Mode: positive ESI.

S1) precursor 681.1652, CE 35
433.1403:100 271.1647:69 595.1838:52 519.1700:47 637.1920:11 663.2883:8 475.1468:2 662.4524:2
Ranked ion formulas (unconfirmed): C41H27F2N2O4S+ (score 0.35, explains 80%). It comes off at 2487 s.

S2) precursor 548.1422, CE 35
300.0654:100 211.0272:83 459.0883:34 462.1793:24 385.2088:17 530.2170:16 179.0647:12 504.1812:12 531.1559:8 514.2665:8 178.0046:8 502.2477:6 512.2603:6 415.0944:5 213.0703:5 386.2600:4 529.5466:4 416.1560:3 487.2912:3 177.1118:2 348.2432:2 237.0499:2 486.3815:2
No confident match or formula. It comes off at 2494 s.

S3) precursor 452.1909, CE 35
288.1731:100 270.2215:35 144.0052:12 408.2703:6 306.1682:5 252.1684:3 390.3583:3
Ranked ion formulas (unconfirmed): C22H30NO9+ (score 0.72, explains 79%). It comes off at 2396 s.

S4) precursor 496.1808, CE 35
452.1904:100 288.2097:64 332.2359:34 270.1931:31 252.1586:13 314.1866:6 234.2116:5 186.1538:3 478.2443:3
Mass differences fit CO2 to 452.1904. Ranked ion formulas (unconfirmed): C19H36N3O6P2S+ (score 0.16, explains 94%). It comes off at 2450 s.

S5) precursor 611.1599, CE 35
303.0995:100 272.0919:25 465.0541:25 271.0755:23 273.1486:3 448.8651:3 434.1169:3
Tentative composition C27H31O16+. This scan alone may not settle the call. It comes off at 2526 s.

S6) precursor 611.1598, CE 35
303.1020:100[C20H15O3+] 271.0963:50[C16H15O4+] 272.0536:47[C11H12O8+•] 465.0433:22 273.1311:8 434.1349:4
Tentative composition C27H31O16+. It comes off at 2524 s.
Possible structures for C27H30O16 [M+H]+ (probability): Cyanidin-3,5-di-O-glucoside, [O-]c1cc(-c2[o+]c3cc(O)cc(OC4OC(CO)C(O)C(O)C4O)c3cc2OC2OC(CO)C(O)C(O)C2O)ccc1O: 0.13; other: 0.87

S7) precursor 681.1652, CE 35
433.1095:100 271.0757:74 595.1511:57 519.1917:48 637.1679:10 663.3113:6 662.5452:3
Ranked ion formulas (unconfirmed): C22H39N2O18P2+ (score 0.12, explains 88%). It comes off at 2479 s.

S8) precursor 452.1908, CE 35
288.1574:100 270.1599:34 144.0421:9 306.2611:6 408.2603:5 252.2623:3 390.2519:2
Not annotated. It comes off at 2394 s.

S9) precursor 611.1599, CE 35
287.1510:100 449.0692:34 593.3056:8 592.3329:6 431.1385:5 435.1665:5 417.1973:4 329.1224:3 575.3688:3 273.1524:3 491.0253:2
Tentative composition C27H31O16+. This scan alone may not settle the call. It comes off at 2490 s.

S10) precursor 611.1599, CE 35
303.0704:100[C12H15O9+] 465.0510:24[C16H17O16+] 271.1324:9[C17H19O3+] 272.1177:7 273.0872:6 304.1983:5 449.0892:2 447.0927:2
Tentative composition C27H31O16+. This scan alone may not settle the call. It comes off at 2527 s.

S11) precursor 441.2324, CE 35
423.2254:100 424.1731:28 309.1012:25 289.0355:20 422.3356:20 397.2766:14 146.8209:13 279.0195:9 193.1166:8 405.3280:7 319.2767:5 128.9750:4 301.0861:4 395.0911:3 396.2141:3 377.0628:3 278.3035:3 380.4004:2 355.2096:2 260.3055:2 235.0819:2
Ranked ion formulas (unconfirmed): C20H33N4O7+ (score 0.22, explains 21%). It comes off at 2495 s.

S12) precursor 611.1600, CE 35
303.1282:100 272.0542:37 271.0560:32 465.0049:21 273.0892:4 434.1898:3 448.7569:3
Tentative composition C27H31O16+. This scan alone may not settle the call. It comes off at 2525 s.

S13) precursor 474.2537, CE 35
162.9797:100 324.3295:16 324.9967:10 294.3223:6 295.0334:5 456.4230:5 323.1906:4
Ranked ion formulas (unconfirmed): C23H42NO5P2+ (score 0.08, explains 44%). It comes off at 2460 s.

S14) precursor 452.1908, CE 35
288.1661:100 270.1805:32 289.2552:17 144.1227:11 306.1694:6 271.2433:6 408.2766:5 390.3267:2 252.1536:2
No confident match or formula. It comes off at 2392 s.

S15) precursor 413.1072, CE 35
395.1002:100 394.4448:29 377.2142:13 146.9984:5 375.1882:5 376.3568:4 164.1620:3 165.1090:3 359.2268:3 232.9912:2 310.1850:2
No confident match or formula. It comes off at 2446 s.

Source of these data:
Listed for the study as a whole: Petroselinum crispum, blank sample
MS platform: LTQ-FT (Thermo Fisher Scientific)
This injection: treatment: cultivation shelf grown; cultivar: Paramount; organism: Petroselinum crispum
Project: LC-MS analysis of parsley
